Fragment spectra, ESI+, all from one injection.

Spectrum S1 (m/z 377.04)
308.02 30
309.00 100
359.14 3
Reads as inorganic or metal-containing ion. This scan alone may not settle the call. tR 566 s. CE 35.

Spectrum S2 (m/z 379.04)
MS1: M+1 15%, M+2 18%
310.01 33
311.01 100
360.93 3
Reads as inorganic or metal-containing ion. This scan alone may not settle the call. tR 570 s. CE 35.

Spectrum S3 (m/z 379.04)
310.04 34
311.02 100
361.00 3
Reads as inorganic or metal-containing ion. This scan alone may not settle the call. tR 573 s. CE 35.

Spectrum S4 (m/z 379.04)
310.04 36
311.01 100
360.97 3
Reads as inorganic or metal-containing ion. This scan alone may not settle the call. tR 577 s. CE 35.

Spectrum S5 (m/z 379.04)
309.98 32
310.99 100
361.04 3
Reads as inorganic or metal-containing ion. This scan alone may not settle the call. tR 597 s. CE 35.

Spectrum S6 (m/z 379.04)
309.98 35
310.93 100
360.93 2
Reads as inorganic or metal-containing ion. This scan alone may not settle the call. tR 600 s. CE 35.

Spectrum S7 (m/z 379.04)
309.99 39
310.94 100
Reads as inorganic or metal-containing ion. This scan alone may not settle the call. tR 603 s. CE 35.

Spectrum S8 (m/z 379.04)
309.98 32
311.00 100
Reads as inorganic or metal-containing ion. This scan alone may not settle the call. tR 605 s. CE 35.

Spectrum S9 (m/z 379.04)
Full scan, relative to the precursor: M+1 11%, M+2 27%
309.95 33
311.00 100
Reads as inorganic or metal-containing ion. This scan alone may not settle the call. tR 606 s. CE 35.

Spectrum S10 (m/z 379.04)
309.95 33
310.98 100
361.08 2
Reads as inorganic or metal-containing ion. This scan alone may not settle the call. tR 611 s. CE 35.

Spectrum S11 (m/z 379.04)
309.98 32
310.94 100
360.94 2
Reads as inorganic or metal-containing ion. This scan alone may not settle the call. tR 613 s. CE 35.

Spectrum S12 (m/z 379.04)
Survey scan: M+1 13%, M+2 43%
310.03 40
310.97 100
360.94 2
Reads as inorganic or metal-containing ion. This scan alone may not settle the call. tR 616 s. CE 35.

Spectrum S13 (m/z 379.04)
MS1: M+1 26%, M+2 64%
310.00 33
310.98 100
Reads as inorganic or metal-containing ion. This scan alone may not settle the call. tR 618 s. CE 35.

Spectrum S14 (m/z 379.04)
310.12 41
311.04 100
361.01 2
Reads as inorganic or metal-containing ion. This scan alone may not settle the call. tR 622 s. CE 35.

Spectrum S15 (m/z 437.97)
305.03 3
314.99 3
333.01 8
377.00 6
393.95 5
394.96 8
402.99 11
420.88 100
Reads as inorganic or metal-containing ion. This scan alone may not settle the call. tR 630 s. CE 35.

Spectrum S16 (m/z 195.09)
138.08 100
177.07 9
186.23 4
Ion formula probably C8H11N4O2+. This scan alone may not settle the call. tR 658 s. CE 35.

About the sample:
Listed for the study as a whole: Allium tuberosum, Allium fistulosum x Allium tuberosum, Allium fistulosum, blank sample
Acquired on: LTQ-FT (Thermo Fisher Scientific)
Run details: organism: Allium tuberosum; tissue: leaf; cultivar: Kinumidori
Dataset: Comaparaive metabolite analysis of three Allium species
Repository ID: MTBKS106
